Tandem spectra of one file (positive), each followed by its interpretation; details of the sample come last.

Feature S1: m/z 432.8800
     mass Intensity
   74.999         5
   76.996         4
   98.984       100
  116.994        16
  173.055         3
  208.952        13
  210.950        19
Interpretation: Likely inorganic or metal-containing ion. Estimated probability 0.80. Eluted at 0.1 min.

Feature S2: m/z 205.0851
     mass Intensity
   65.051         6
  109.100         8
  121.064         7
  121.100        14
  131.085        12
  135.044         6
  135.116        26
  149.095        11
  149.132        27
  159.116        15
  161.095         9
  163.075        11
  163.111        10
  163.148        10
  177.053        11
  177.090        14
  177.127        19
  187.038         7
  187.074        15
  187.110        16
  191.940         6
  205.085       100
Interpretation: Precursor loses H2O to 187.074, CO to 177.090, C2H2O to 163.075, C2H2O3 to 131.085. Main product ions: 187.074 C12H11O2+, 177.090 C11H13O2+, 163.075 C10H11O2+, 149.095 C10H13O+, 131.085 C10H11+, 121.100 C9H13+. Best ion formula, uncertain: C12H13O3+. Eluted at 0.2 min.

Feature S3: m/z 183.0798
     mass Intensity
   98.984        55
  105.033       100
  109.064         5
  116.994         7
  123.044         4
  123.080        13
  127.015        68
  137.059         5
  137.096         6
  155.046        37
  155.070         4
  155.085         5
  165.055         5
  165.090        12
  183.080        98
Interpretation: Precursor loses C6H6 to 105.033. Main product ions: 155.085 C12H11+, 105.033 C7H5O+. Best ion formula, uncertain: C13H11O+. Eluted at 0.2 min.

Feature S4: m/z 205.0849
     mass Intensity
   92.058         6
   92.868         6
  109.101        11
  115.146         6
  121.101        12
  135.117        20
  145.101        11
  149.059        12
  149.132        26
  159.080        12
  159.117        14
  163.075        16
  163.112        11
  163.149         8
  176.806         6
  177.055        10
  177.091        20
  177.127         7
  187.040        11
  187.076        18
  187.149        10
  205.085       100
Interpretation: Precursor loses H2O to 187.076, CO to 177.091, C2H2O to 163.075, CH2O2 to 159.080. Fragment formulas: 187.076 C12H11O2+, 177.091 C11H13O2+, 163.075 C10H11O2+, 121.101 C9H13+. Best ion formula, uncertain: C12H13O3+. Eluted at 0.8 min.

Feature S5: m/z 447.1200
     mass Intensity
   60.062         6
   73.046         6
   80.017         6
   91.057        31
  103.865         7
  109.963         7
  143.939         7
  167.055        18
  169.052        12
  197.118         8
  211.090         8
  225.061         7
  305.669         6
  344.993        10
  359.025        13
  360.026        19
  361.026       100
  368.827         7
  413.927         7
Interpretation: Ranked ion formulas (unconfirmed): C21H23N2O7S+, score 0.23. Eluted at 0.9 min.

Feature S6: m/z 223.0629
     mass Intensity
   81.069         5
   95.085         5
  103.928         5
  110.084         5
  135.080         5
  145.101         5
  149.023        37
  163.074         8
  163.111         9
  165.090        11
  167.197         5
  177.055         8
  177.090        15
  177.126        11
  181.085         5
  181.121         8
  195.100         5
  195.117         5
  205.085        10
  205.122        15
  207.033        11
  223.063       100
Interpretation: Fragments with one fitting formula: 95.085 C7H11+, 81.069 C6H9+. Eluted at 1.0 min.

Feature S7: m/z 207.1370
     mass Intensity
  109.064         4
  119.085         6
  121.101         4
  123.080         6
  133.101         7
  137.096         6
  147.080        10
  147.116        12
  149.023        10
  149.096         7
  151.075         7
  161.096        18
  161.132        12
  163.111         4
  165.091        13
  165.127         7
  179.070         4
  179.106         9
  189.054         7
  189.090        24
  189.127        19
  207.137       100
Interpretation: Precursor loses H2O to 189.127, C3H6 to 165.091, C2H6O to 161.096, C2H4O2 to 147.116. Fragments: 189.127 C13H17O+, 161.096 C11H13O+. Composition C13H19O2+; not identified further. Estimated probability 1.00. Eluted at 1.2 min.

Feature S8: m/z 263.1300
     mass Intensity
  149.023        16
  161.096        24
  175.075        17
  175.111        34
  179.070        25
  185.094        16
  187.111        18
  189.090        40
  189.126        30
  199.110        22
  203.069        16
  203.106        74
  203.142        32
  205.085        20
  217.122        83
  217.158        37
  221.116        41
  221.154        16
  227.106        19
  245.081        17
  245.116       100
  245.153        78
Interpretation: Not annotated. Eluted at 1.3 min.

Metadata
Mass spectrometer: LTQ Orbitrap Elite
Run type: blank
Study: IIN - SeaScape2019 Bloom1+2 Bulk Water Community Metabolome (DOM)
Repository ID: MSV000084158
